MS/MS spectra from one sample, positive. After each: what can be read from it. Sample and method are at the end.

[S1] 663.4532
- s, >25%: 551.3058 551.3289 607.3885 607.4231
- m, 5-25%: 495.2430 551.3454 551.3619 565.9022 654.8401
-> Precursor loses C4H8 to 607.3885. Main product ions: 607.4231 C39H60O3P+, 607.3885 C38H56O4P+, 551.3619 C35H52O3P+, 551.3289 C34H48O4P+. [M+H]+ of C42H63O4P; best candidate, uncertain: Tris(2,4-di-tert-butylphenyl)phosphate, CC(C)(C)c1ccc(OP(=O)(Oc2ccc(C(C)(C)C)cc2C(C)(C)C)Oc2ccc(C(C)(C)C)cc2C(C)(C)C)c(C(C)(C)C)c1. The spectrum may be mixed. RT 9.7 min.
Possible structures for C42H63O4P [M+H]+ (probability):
  Tris(2,4-di-tert-butylphenyl)phosphate, CC(C)(C)c1ccc(OP(=O)(Oc2ccc(C(C)(C)C)cc2C(C)(C)C)Oc2ccc(C(C)(C)C)cc2C(C)(C)C)c(C(C)(C)C)c1, p=0.51
  other, p=0.49

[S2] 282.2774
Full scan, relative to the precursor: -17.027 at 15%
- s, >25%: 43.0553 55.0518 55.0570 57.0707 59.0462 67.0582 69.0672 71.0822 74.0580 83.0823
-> Tentative composition C18H36NO+. Some main peaks are unassigned, so the spectrum may be mixed. RT 9.8 min.

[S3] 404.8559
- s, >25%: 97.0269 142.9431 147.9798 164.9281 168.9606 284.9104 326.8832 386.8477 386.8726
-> Likely inorganic or metal-containing ion. The spectrum may be mixed. RT 9.7 min.

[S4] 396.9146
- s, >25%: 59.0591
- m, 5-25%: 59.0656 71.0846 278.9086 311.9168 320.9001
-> Fragments with one fitting formula: 71.0846 C5H11+, 59.0591 C2H7N2+. No confident formula. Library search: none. The spectrum may be mixed. RT 9.9 min.

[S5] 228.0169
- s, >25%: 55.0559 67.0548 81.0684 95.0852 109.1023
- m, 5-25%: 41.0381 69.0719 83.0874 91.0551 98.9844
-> Fragments with one fitting formula: 67.0548 C5H7+, 41.0381 C3H5+. No confident formula. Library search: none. The spectrum may be mixed. RT 10.3 min.

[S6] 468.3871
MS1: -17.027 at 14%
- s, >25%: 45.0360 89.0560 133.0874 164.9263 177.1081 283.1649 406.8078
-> Tentative composition C24H54NO7+. A better scan would help confirm this. Some main peaks are unassigned, so the spectrum may be mixed. RT 9.7 min.

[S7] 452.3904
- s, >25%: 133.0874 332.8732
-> C24H54NO6+; most likely C24H50O6 as [M+NH4]+. No structure assigned. Class: Organooxygen compounds. A better scan would help confirm this. The spectrum may be mixed. RT 9.7 min.
Possible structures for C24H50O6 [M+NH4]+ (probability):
  CCCCCCCCCCCCCCOCCOCCOCCOCCOCCO, p=0.28
  CCCCCCCCCCCCC(C)OCCOCCOCCOCCOCCO (in silico), p=0.06
  other, p=0.66

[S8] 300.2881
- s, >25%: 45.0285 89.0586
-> Tentative composition C18H38NO2+. RT 9.7 min.

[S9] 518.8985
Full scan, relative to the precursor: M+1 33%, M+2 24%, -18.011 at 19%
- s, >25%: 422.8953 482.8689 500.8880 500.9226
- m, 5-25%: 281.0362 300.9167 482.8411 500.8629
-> Likely inorganic or metal-containing ion. RT 9.9 min.

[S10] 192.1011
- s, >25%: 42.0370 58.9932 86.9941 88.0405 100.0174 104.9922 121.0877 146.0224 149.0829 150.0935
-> Tentative composition C11H14NO2+. The call may need more than this one scan. The spectrum may be mixed. RT 9.8 min.

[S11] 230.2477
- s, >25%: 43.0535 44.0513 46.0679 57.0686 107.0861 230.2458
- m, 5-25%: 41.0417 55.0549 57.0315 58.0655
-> C14H32NO+; most likely C14H31NO as [M+H]+. No structure assigned. Some main peaks are unassigned, so the spectrum may be mixed. RT 9.9 min.

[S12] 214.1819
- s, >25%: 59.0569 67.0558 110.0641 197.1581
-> Tentative composition C12H24NO2+. A better scan would help confirm this. RT 9.7 min.

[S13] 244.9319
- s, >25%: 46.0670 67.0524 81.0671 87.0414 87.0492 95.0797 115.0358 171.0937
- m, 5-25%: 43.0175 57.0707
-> Fragments with one fitting formula: 43.0175 C2H3O+. No confident formula. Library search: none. The spectrum may be mixed. RT 9.9 min.

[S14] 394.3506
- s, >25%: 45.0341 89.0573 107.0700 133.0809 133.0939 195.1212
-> C21H48NO5+; most likely C21H44O5 as [M+NH4]+. No structure assigned. Class: Organooxygen compounds. A better scan would help confirm this. RT 9.7 min.
Possible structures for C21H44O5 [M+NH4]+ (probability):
  2-[2-[2-(2-tridecoxyethoxy)ethoxy]ethoxy]ethanol, CCCCCCCCCCCCCOCCOCCOCCOCCO, p=0.12
  2-[2-[2-(2-tridecan-7-yloxyethoxy)ethoxy]ethoxy]ethanol, CCCCCCC(CCCCCC)OCCOCCOCCOCCO, p=0.06
  CCCCCCCCCCCC(C)OCCOCCOCCOCCO (in silico), p=0.04
  other, p=0.78

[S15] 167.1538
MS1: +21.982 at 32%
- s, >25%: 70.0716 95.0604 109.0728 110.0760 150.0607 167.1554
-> Tentative composition C10H19N2+. Some main peaks are unassigned, so the spectrum may be mixed. RT 9.9 min.

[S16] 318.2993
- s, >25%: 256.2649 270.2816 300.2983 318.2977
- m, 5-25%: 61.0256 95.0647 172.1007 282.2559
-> Composition C18H40NO3+; not identified further. A better scan would help confirm this. The spectrum may be mixed. RT 9.8 min.

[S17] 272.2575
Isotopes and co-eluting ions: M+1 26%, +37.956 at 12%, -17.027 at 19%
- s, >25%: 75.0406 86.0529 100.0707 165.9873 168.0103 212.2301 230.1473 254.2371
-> Tentative composition C16H34NO2+. A better scan would help confirm this. Some main peaks are unassigned, so the spectrum may be mixed. RT 9.7 min.

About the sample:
Sample origin: Homo sapiens
MS platform: ABI Sciex 6600 TripleTOF
Run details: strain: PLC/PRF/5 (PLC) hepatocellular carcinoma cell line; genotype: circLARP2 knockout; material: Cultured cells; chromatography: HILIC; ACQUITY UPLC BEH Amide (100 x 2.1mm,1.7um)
Data set: A Mammalian Conserved Circular RNA CircLARP2 Regulates Hepatocellular Carcinoma Metastasis and Lipid Metabolism (Part 1)
Repository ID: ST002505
